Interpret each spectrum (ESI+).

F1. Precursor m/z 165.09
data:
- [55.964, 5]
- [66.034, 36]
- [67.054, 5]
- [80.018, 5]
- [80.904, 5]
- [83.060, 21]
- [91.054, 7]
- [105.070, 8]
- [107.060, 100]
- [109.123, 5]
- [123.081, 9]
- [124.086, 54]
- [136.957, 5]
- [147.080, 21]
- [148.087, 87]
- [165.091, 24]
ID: Small ions: 148.087 C8H10N3+, 124.086 C6H10N3+, 123.081 C8H11O+, 107.060 C6H7N2+, 105.070 C8H9+, 91.054 C7H7+. No formula scored well. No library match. tR 4.2 min.

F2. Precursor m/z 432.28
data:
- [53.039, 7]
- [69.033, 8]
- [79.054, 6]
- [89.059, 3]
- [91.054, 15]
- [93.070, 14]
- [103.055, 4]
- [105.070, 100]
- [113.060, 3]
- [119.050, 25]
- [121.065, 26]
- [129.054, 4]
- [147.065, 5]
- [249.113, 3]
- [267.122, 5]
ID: Small ions: 121.065 C8H9O+, 105.070 C8H9+, 93.070 C7H9+, 91.054 C7H7+, 79.054 C6H7+, 69.033 C4H5O+, 53.039 C4H5+. No formula scored well. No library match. tR 4.2 min.

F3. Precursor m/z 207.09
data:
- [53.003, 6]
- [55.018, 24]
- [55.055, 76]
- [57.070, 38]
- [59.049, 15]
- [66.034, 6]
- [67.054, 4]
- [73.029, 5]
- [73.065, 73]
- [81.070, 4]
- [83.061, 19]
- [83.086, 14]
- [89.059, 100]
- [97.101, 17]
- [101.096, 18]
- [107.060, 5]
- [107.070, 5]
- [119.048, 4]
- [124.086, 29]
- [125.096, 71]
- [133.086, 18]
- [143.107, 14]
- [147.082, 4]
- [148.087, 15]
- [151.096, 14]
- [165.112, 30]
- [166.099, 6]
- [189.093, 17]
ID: Small ions: 143.107 C8H15O2+, 107.060 C6H7N2+, 101.096 C6H13O+, 97.101 C7H13+, 89.059 C4H9O2+, 83.086 C6H11+, 83.061 C4H7N2+, 73.065 C4H9O+, 73.029 C3H5O2+, 66.034 C4H4N+, 59.049 C3H7O+, 57.070 C4H9+, 55.055 C4H7+, 55.018 C3H3O+. Often a marker: 89.059 (polyethylene glycol unit); isomers are possible. No formula scored well. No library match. tR 4.1 min.

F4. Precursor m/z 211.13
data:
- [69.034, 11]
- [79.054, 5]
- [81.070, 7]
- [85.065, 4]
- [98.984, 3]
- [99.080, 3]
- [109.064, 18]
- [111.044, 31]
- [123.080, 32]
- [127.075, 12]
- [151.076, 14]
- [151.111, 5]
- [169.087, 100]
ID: No formula scored well. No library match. tR 4.1 min.

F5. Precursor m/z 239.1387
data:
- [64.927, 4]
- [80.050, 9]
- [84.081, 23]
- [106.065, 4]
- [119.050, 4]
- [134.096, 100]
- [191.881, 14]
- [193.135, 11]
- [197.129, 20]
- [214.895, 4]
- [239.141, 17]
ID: Small ions: 134.096 C9H12N+, 84.081 C5H10N+, 80.050 C5H6N+. Often a marker: 84.081 (lysine or pipecolate immonium); isomers are possible. No formula scored well. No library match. tR 4.1 min.

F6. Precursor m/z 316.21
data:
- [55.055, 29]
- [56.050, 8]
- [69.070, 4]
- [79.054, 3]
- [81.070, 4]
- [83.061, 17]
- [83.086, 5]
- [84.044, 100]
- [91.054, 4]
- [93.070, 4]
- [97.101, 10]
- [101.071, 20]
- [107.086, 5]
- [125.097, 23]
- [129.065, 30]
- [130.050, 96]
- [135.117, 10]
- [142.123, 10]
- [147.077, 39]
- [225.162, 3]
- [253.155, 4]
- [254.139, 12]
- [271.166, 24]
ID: Small ions: 135.117 C10H15+, 130.050 C5H8NO3+, 107.086 C8H11+, 101.071 C4H9N2O+, 97.101 C7H13+, 84.044 C4H6NO+, 83.061 C4H7N2+, 56.050 C3H6N+, 55.055 C4H7+. Often a marker: 84.044 (glutamate or glutamine fragment); isomers are possible. No formula scored well. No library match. tR 4.1 min.

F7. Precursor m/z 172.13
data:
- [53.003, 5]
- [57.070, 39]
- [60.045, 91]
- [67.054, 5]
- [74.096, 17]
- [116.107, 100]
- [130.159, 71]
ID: Small ions: 74.096 C4H12N+. No formula scored well. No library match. tR 4.2 min.

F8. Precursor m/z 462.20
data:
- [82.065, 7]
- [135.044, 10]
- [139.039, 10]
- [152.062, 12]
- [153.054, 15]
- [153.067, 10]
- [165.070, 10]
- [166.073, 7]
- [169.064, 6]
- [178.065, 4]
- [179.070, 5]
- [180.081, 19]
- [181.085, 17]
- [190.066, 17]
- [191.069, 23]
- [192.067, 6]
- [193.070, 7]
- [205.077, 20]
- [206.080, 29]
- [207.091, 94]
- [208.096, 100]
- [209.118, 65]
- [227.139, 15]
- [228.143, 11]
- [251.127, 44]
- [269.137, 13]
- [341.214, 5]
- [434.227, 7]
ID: Small ions: 165.070 C13H9+, 139.039 C7H7O3+, 82.065 C5H8N+. No formula scored well. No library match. tR 4.2 min.

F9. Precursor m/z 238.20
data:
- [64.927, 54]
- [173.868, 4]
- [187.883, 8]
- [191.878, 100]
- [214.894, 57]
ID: Reads as inorganic or metal-containing ion. Confidence 0.80. tR 4.2 min.

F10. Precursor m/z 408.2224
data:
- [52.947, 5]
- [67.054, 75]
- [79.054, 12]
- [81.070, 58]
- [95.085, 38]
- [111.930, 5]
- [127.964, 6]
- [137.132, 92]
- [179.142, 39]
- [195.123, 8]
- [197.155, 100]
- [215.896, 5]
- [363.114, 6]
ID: Small ions: 137.132 C10H17+, 95.085 C7H11+, 81.070 C6H9+, 79.054 C6H7+, 67.054 C5H7+. No formula scored well. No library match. tR 4.2 min.

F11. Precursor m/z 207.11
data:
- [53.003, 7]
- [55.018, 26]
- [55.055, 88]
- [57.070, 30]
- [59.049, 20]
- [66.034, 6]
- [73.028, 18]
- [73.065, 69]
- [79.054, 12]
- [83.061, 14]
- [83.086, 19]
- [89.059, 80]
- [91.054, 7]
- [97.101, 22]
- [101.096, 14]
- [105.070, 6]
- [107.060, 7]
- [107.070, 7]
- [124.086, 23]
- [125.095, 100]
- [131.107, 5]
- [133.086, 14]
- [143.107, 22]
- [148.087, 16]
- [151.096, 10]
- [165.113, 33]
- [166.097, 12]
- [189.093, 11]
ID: Small ions: 166.097 C8H12N3O+, 148.087 C8H10N3+, 143.107 C8H15O2+, 133.086 C6H13O3+, 101.096 C6H13O+, 97.101 C7H13+, 89.059 C4H9O2+, 83.086 C6H11+, 83.061 C4H7N2+, 79.054 C6H7+, 73.065 C4H9O+, 73.028 C3H5O2+, 66.034 C4H4N+, 59.049 C3H7O+, 57.070 C4H9+, 55.055 C4H7+, 55.018 C3H3O+. Often a marker: 89.059 (polyethylene glycol unit); isomers are possible. No formula scored well. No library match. tR 4.1 min.

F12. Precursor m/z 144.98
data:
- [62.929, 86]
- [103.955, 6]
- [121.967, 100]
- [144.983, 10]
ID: Reads as inorganic or metal-containing ion. This scan alone may not settle the call. Confidence 0.78. tR 4.1 min.

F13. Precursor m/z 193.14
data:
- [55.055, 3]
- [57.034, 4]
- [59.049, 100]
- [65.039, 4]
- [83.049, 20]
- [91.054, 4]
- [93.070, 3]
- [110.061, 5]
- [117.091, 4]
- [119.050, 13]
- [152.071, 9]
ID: No formula scored well. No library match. tR 4.1 min.

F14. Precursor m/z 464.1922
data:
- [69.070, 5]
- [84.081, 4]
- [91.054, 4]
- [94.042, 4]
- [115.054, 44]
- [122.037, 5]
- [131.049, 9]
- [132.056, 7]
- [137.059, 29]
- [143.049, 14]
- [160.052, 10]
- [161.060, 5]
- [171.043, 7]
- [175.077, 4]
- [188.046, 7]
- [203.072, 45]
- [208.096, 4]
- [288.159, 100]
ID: Small ions: 115.054 C9H7+. No formula scored well. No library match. tR 4.1 min.

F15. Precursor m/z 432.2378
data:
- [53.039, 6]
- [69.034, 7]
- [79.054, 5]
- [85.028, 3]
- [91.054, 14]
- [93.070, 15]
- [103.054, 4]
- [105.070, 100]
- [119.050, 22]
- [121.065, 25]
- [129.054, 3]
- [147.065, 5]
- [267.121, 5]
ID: Small ions: 121.065 C8H9O+, 105.070 C8H9+, 93.070 C7H9+, 91.054 C7H7+, 69.034 C4H5O+, 53.039 C4H5+. No formula scored well. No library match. tR 4.1 min.

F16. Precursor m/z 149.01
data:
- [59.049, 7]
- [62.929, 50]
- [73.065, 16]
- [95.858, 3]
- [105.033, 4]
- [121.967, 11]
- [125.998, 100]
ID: No formula scored well. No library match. tR 4.2 min.

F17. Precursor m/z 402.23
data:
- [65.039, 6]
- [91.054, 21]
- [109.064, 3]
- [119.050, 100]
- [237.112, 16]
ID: Small ions: 91.054 C7H7+, 65.039 C5H5+. Often a marker: 91.054 (benzyl or tropylium); isomers are possible. No formula scored well. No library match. tR 4.1 min.

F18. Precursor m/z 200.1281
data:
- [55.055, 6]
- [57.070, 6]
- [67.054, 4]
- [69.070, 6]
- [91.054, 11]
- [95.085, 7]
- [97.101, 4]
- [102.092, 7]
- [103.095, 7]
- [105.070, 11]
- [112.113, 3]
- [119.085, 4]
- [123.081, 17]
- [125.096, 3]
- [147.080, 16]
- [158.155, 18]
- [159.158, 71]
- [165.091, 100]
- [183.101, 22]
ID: Small ions: 123.081 C8H11O+, 102.092 C5H12NO+, 95.085 C7H11+, 69.070 C5H9+, 57.070 C4H9+, 55.055 C4H7+. No formula scored well. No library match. tR 4.1 min.

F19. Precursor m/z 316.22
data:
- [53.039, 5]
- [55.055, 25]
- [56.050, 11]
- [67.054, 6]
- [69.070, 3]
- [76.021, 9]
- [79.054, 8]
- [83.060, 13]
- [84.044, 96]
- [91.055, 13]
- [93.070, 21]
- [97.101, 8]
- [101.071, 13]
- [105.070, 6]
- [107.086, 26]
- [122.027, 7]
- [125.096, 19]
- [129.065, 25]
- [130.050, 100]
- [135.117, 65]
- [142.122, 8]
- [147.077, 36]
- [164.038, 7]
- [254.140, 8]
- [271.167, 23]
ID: Small ions: 107.086 C8H11+, 105.070 C8H9+, 101.071 C4H9N2O+, 97.101 C7H13+, 93.070 C7H9+, 91.055 C7H7+, 84.044 C4H6NO+, 83.060 C4H7N2+, 79.054 C6H7+, 67.054 C5H7+, 56.050 C3H6N+, 55.055 C4H7+, 53.039 C4H5+. Often a marker: 84.044 (glutamate or glutamine fragment); isomers are possible. No formula scored well. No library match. tR 4.1 min.

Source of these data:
Sample origin: Homo sapiens
Instrument: Q Exactive
Preparation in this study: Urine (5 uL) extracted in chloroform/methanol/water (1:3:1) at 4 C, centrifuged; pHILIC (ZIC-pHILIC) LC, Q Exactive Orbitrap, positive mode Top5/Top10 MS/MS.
Extract: chloroform/methanol/water (1:3:1)
Smoking: NonSmoker
Clinical group: resistant hypertension patients
Material: urine
Method: pHILIC, Q Exactive, positive mode MS/MS
Data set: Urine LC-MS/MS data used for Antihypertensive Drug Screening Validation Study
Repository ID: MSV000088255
